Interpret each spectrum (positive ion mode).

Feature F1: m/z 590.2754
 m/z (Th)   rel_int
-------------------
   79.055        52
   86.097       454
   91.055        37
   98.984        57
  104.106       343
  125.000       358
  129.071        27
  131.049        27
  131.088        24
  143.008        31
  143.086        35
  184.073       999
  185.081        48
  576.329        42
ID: Small ions: 104.106 C5H14NO+, 86.097 C5H12N+, 79.055 C6H7+. Possible markers: 104.106 (choline). No confident formula. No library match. Observed at 2.7 min.

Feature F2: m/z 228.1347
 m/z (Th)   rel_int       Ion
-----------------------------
   79.054       239   C6H7+
   81.036       227
   81.068       218
   84.080       195 C5H10N+
   91.054       189   C7H7+
  109.075       379 C6H9N2+
  110.071       224 C5H8N3+
  127.035       454
  135.081       559 C9H11O+ (CH7N3O2 lost)
  136.088       192
  142.085       320 C7H12NO2+ (C3H6N2O lost)
  150.102       999 C8H12N3+ (C2H6O3 lost)
  151.106       215
  196.108       749 C9H14N3O2+ (CH4O lost)
ID: Ion formula probably C10H18N3O3+. A better scan would help confirm this. (p = 0.70). Observed at 2.4 min.

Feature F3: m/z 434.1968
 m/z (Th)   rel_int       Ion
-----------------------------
   76.022       999 C2H6NS+
   79.052       570
   81.070       461   C6H9+
   84.044       540 C4H6NO+
   86.992       337 C3H3OS+
   88.021       228 C3H6NS+
   89.005       233 C3H5OS+
   91.055       565   C7H7+
  109.102       660  C8H13+
  124.998       263 C4HN2O3+
  127.111       503 C8H15O+
  159.084       847 C8H15OS+
  184.073       242
  202.130       293
ID: C18H32N3O7S+; most likely C18H31N3O7S as [M+H]+. No structure assigned. A better scan would help confirm this. (p = 0.92). Observed at 2.6 min.
Ranked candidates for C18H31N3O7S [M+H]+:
  CCCCCC(=O)CCSCC(NC(=O)CCC(N)C(=O)O)C(=O)NCC(=O)O (in silico) (13%)
  CCCCCC(CC=O)SCC(NC(=O)CCC(N)C(=O)O)C(=O)NCC(=O)O (10%)
  not listed (77%)

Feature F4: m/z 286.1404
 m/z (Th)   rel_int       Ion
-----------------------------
   84.081       273 C5H10N+
   94.066       176  C6H8N+
  122.085       198
  136.088       171 C7H10N3+
  148.088       347 C8H10N3+
  149.093       176 C5H13N2O3+
  150.104       423
  156.062       159
  159.089       144
  162.104       999 C9H12N3+
  190.096       152 C10H12N3O+ (C2H8O4 lost)
  194.094       152
  208.109       663 C10H14N3O2+ (C2H6O3 lost)
  254.113       342 C11H16N3O4+ (CH4O lost)
ID: Tentatively HC Blue 2, O=[N+]([O-])c1cc(N(CCO)CCO)ccc1NCCO or a related isomer (C12H19N3O5, [M+H]+). (p = 0.58). Observed at 2.3 min.
Ranked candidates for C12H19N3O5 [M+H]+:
  HC Blue 2, O=[N+]([O-])c1cc(N(CCO)CCO)ccc1NCCO (43%)
  not listed (57%)

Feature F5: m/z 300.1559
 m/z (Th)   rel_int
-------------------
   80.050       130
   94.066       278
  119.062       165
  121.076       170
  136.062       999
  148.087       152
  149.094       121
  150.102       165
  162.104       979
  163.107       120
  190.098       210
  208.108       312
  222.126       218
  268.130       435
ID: Mass differences fit CH4O to 268.130. Small ions: 94.066 C6H8N+. Ranked ion formulas (unconfirmed): C13H22N3O5+ 0.30. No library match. Observed at 2.4 min.

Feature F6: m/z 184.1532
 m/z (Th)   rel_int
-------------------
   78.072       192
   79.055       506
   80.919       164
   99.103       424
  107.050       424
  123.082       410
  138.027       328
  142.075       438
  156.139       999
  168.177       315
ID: Reads as inorganic or metal-containing ion. A better scan would help confirm this. (p = 0.78). Observed at 2.7 min.

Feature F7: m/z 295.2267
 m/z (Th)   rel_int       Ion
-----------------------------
   79.054       999   C6H7+
   81.034       230  C5H5O+
   81.069       767   C6H9+
   83.087       322  C6H11+
   91.055       616   C7H7+
   92.057       340
   93.070       356   C7H9+
   95.050       354  C6H7O+
   95.085       336  C7H11+
  105.044       383
  105.070       422   C8H9+
  107.087       237  C8H11+
  109.063       250  C7H9O+
  135.119       293
ID: Composition C18H31O3+; not identified further. A better scan would help confirm this. (p = 0.97). Observed at 2.9 min.

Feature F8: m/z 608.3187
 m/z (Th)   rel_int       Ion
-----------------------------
   86.097       332 C5H12N+
   91.054        41   C7H7+
   93.072        25
   95.087        24
   98.983        77  H4O4P+
  104.107       350 C5H14NO+
  125.001       226 C2H6O4P+
  131.086        24
  155.013        24
  184.074       999 C5H15NO4P+
  185.076        31
  590.315        30
  606.299        70
  608.322        60 C28H51NO11P+ (precursor)
ID: C28H51NO11P+; most likely C28H50NO11P as [M+H]+. No structure assigned. (p = 0.73). Observed at 2.6 min.
Ranked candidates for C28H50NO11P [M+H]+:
  2-(prostaglandin G2)-glycero-3-phosphocholine, CCCCCC(C=CC1C2CC(OO2)C1CC=CCCCC(=O)OC(CO)COP(=O)([O-])OCC[N+](C)(C)C)OO (44%)
  not listed (56%)

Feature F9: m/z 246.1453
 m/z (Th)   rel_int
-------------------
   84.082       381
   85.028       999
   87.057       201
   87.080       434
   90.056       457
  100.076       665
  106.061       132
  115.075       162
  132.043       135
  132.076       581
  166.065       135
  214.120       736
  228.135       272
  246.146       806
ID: Mass differences fit H2O to 228.135, CH4O to 214.120. Ranked ion formulas (unconfirmed): C10H20N3O4+ 0.88. The first would be C10H19N3O4 as [M+H]+. If C10H20N3O4+: fragments: 228.135 C10H18N3O3+, 214.120 C9H16N3O3+, 132.076 C4H10N3O2+, 132.043 C8H6NO+, 115.075 C6H11O2+, 100.076 C5H10NO+, 90.056 C3H8NO2+, 87.080 C5H11O+, 87.057 C3H7N2O+, 85.028 C4H5O2+, 84.082 C5H10N+. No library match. Observed at 2.3 min.

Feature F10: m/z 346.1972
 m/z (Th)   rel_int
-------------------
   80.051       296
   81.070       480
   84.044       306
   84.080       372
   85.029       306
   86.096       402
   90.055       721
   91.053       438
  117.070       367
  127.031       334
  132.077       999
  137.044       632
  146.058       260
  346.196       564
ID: Small ions: 117.070 C9H9+, 90.055 C3H8NO2+, 86.096 C5H12N+, 85.029 C4H5O2+, 84.080 C5H10N+, 81.070 C6H9+. Possible markers: 86.096 (leucine or isoleucine immonium), 84.080 (lysine or pipecolate immonium). No confident formula. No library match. Observed at 2.4 min.

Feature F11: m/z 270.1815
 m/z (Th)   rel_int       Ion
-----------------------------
   79.055       132   C6H7+
   91.053        94   C7H7+
   95.061       142 C5H7N2+
  122.085       336
  124.087       208 C6H10N3+
  136.088       999
  137.091        92
  138.100       110
  150.102       230 C8H12N3+
  164.116        97
  182.092       483 C8H12N3O2+ (C5H12O lost)
  192.150       500 C11H18N3+ (C2H6O3 lost)
  238.156       817 C12H20N3O2+ (CH4O lost)
  239.157       152
ID: C13H24N3O3+; most likely C13H23N3O3 as [M+H]+. No structure assigned. (p = 0.81). Observed at 2.5 min.

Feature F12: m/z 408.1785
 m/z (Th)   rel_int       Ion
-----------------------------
   79.055        93   C6H7+
   84.045       100 C4H6NO+
   84.081       247 C5H10N+
   86.097       678 C5H12N+
   91.056        80   C7H7+
   95.061       115
   98.984       120  H4O4P+
  104.107       408 C5H14NO+
  110.072       193
  120.081        77 C8H10N+
  125.000       609 C2H6O4P+
  129.101        75
  184.074       999 C5H15NO4P+
  408.179       241 C17H31NO8P+ (precursor)
ID: Ion formula probably C17H31NO8P+. (p = 0.70). Observed at 2.4 min.

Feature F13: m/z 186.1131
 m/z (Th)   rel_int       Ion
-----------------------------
   80.049       643  C5H6N+
   83.033       120
   84.045       200 C4H6NO+
   84.081       379 C5H10N+
   93.068       170
   95.088       203
   98.061       164 C5H8NO+ (C4H8O2 lost)
  122.099       345
  123.079       114
  127.030       356
  128.035       106
  138.094       206
  140.107       999 C8H14NO+ (CH2O2 lost)
  186.113       607 C9H16NO3+ (precursor)
ID: C9H16NO3+; most likely C9H15NO3 as [M+H]+. No structure assigned. (p = 0.88). Observed at 2.5 min.

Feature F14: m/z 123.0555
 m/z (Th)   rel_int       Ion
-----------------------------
   80.050       630 C5H6N+ (HNCO lost)
   96.046       153
  123.056       999 C6H7N2O+ (precursor)
ID: Tentatively Nicotinamide, NC(=O)c1cccnc1 or a related isomer (C6H6N2O, [M+H]+). (p = 0.62). Observed at 2.6 min.
Ranked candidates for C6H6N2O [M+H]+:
  Nicotinamide, NC(=O)c1cccnc1 (44%)
  Isonicotinamide, NC(=O)c1ccncc1 (8%)
  not listed (48%)

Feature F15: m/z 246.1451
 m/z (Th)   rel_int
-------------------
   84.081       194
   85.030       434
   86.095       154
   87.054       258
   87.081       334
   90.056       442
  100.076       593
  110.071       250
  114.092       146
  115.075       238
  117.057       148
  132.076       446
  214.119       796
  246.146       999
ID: Mass differences fit CH4O to 214.119. Ranked ion formulas (unconfirmed): C10H20N3O4+ 0.86. The first would be C10H19N3O4 as [M+H]+. If C10H20N3O4+: fragments: 214.119 C9H16N3O3+, 132.076 C4H10N3O2+, 115.075 C6H11O2+, 114.092 C6H12NO+, 110.071 C5H8N3+, 100.076 C5H10NO+, 90.056 C3H8NO2+, 87.081 C5H11O+, 87.054 C3H7N2O+, 86.095 C5H12N+, 85.030 C4H5O2+, 84.081 C5H10N+. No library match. Observed at 2.3 min.

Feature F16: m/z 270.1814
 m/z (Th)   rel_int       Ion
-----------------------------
   95.059       138 C5H7N2+
  108.071        63
  122.083       364
  124.088       163 C6H10N3+
  136.087       999 C7H10N3+
  137.092        90
  138.101        64
  148.087        73 C8H10N3+
  150.102       103 C8H12N3+
  151.112        94 C10H15O+
  182.092       344 C8H12N3O2+ (C5H12O lost)
  192.151       399 C11H18N3+ (C2H6O3 lost)
  238.156       614 C12H20N3O2+ (CH4O lost)
  239.161       105
ID: C13H24N3O3+; most likely C13H23N3O3 as [M+H]+. No structure assigned. (p = 0.82). Observed at 2.5 min.

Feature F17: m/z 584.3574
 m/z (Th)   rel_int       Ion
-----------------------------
   81.070        27
   86.097       526 C5H12N+
   93.071        25
   95.088        32
   98.985       110  H4O4P+
  104.107       323 C5H14NO+
  109.101        29
  124.999       310 C2H6O4P+
  161.100        23
  166.062        27
  184.074       999
  185.076        71
  534.317        27
  584.356       109 C27H55NO10P+ (precursor)
ID: Tentatively the lipid PC 19:0;O2 (C27H54NO10P, [M+H]+). (p = 0.64). Observed at 2.7 min.

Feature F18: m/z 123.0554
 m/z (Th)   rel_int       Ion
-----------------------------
   78.035       209 C5H4N+ (CH3NO lost)
   79.031        93
   80.050       999 C5H6N+ (HNCO lost)
   81.034       143 C5H5O+ (CH2N2 lost)
   96.044       113 C5H6NO+ (HCN lost)
  123.056       707 C6H7N2O+ (precursor)
ID: [M+H]+ of C6H6N2O, probably Nicotinamide, NC(=O)c1cccnc1. Likely class: Pyridines and derivatives. (p = 0.88). Observed at 2.6 min.
Ranked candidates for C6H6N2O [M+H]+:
  Nicotinamide, NC(=O)c1cccnc1 (88%)
  not listed (12%)

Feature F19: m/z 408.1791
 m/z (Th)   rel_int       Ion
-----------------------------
   79.054       140   C6H7+
   84.046        73 C4H6NO+
   84.081       117 C5H10N+
   86.097       675 C5H12N+
   94.068        68
   98.985       132  H4O4P+
  104.107       332 C5H14NO+
  109.065       113  C7H9O+
  110.073       163
  117.069        69   C9H9+
  124.999       757 C2H6O4P+
  129.104        85
  184.074       999
  408.184       112
ID: Ion formula probably C17H31NO8P+. (p = 0.70). Observed at 2.4 min.

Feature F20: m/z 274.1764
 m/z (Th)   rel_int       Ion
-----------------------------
   79.054       229   C6H7+
   81.069       105   C6H9+
   83.048        96  C5H7O+
   85.028       155 C4H5O2+
   86.060       188 C4H8NO+
   87.055       230 C3H7N2O+
   90.055       999 C3H8NO2+
   91.057       183
  105.045       160 C6H5N2+
  114.057       109
  132.077       702 C4H10N3O2+
  142.121       150 C8H16NO+
  256.168       122 C12H22N3O3+ (H2O lost)
  274.173       290 C12H24N3O4+ (precursor)
ID: Ion formula probably C12H24N3O4+. Likely class: Carboxylic acids and derivatives. A better scan would help confirm this. (p = 0.82). Observed at 2.4 min.

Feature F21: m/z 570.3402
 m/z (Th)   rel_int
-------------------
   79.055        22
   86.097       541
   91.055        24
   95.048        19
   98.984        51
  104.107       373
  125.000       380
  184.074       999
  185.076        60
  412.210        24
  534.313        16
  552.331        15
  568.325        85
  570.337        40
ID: Small ions: 104.107 C5H14NO+, 86.097 C5H12N+. Possible markers: 104.107 (choline). No confident formula. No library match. Observed at 2.7 min.

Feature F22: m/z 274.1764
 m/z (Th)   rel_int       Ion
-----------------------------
   79.054       140   C6H7+
   86.062       124
   87.057        83
   90.054       999 C3H8NO2+
   91.052        78
   96.047        92
  105.046        90 C6H5N2+
  108.080       103 C7H10N+
  119.085        95  C9H11+
  132.076       940 C4H10N3O2+
  137.060        83 C8H9O2+
  142.124       180 C8H16NO+
  152.081        76
  274.174       217 C12H24N3O4+ (precursor)
ID: Ion formula probably C12H24N3O4+. Likely class: Carboxylic acids and derivatives. A better scan would help confirm this. (p = 0.82). Observed at 2.4 min.

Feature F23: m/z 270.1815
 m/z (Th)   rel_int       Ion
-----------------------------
   79.055       101   C6H7+
   82.066        99  C5H8N+
   91.055       107   C7H7+
   95.065       143
  109.063        84
  111.046        97
  122.081       101 C4H12NO3+
  124.087       112 C6H10N3+
  127.031       110
  136.087       999 C7H10N3+
  137.088       126
  182.092       137 C8H12N3O2+ (C5H12O lost)
  192.151       402 C11H18N3+ (C2H6O3 lost)
  238.157       362 C12H20N3O2+ (CH4O lost)
ID: C13H24N3O3+; most likely C13H23N3O3 as [M+H]+. No structure assigned. (p = 0.79). Observed at 2.6 min.

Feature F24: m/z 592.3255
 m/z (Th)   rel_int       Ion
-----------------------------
   79.054        26
   86.097       500 C5H12N+
   91.054        20
   93.071        27
   98.984        67  H4O4P+
  104.107       344 C5H14NO+
  125.000       362 C2H6O4P+
  129.055        21
  166.063        20
  184.074       999 C5H15NO4P+
  185.076        79
  574.315        23
  590.309        73
  592.324        83 C28H51NO10P+ (precursor)
ID: Tentatively 2-(prostaglandin H2)-glycero-3-phosphocholine, CCCCCC(O)C=CC1C2CC(OO2)C1CC=CCCCC(=O)OC(CO)COP(=O)([O-])OCC[N+](C)(C)C or a related isomer (C28H50NO10P, [M+H]+). Likely class: Fatty Acyls. (p = 0.51). Observed at 2.8 min.
Ranked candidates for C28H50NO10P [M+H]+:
  2-(prostaglandin H2)-glycero-3-phosphocholine, CCCCCC(O)C=CC1C2CC(OO2)C1CC=CCCCC(=O)OC(CO)COP(=O)([O-])OCC[N+](C)(C)C (16%)
  2-(prostaglandin E2)-glycero-3-phosphocholine, CCCCCC(O)C=CC1C(O)CC(=O)C1CC=CCCCC(=O)OC(CO)COP(=O)([O-])OCC[N+](C)(C)C (12%)
  not listed (72%)

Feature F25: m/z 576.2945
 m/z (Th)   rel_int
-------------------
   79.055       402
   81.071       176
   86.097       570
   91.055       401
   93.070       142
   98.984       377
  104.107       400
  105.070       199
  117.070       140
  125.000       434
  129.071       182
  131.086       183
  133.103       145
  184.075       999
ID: Small ions: 131.086 C10H11+, 129.071 C10H9+, 105.070 C8H9+, 104.107 C5H14NO+, 93.070 C7H9+, 91.055 C7H7+, 86.097 C5H12N+, 81.071 C6H9+, 79.055 C6H7+. Possible markers: 104.107 (choline), 91.055 (benzyl or tropylium). Ranked ion formulas (unconfirmed): C27H47NO10P+ 0.34. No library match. Observed at 2.7 min.

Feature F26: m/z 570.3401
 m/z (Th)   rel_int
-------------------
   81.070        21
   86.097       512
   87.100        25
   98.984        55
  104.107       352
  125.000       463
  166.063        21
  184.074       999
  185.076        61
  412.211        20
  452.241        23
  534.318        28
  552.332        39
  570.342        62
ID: Small ions: 104.107 C5H14NO+, 86.097 C5H12N+. Possible markers: 104.107 (choline). Ranked ion formulas (unconfirmed): C31H49NNaO7+ 0.17. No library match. Observed at 2.6 min.

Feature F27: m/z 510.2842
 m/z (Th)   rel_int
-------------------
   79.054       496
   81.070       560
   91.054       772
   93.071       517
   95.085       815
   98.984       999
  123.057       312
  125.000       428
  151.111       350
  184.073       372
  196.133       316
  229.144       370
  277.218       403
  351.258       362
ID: Small ions: 93.071 C7H9+. Ranked ion formulas (unconfirmed): C23H45NO9P+ 0.27. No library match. Observed at 2.8 min.

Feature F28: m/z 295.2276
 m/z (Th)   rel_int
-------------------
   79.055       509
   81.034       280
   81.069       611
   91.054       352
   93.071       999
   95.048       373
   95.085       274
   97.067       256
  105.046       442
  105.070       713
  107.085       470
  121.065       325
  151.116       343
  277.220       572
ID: Composition C18H31O3+; not identified further. Observed at 2.8 min.

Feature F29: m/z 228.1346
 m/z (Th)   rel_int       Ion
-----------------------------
   80.050        40  C5H6N+
   82.065        97  C5H8N+
   83.067        33
  109.077       127 C6H9N2+
  122.083        39
  135.080        54 C9H11O+ (CH7N3O2 lost)
  136.085        52
  137.095        50
  142.085        26
  150.103       999 C8H12N3+ (C2H6O3 lost)
  151.105        48
  152.119        40
  196.109       549 C9H14N3O2+ (CH4O lost)
  228.135        26 C10H18N3O3+ (precursor)
ID: Ion formula probably C10H18N3O3+. A better scan would help confirm this. (p = 0.68). Observed at 2.3 min.

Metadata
Source: Mus musculus
MS platform: maXis
Study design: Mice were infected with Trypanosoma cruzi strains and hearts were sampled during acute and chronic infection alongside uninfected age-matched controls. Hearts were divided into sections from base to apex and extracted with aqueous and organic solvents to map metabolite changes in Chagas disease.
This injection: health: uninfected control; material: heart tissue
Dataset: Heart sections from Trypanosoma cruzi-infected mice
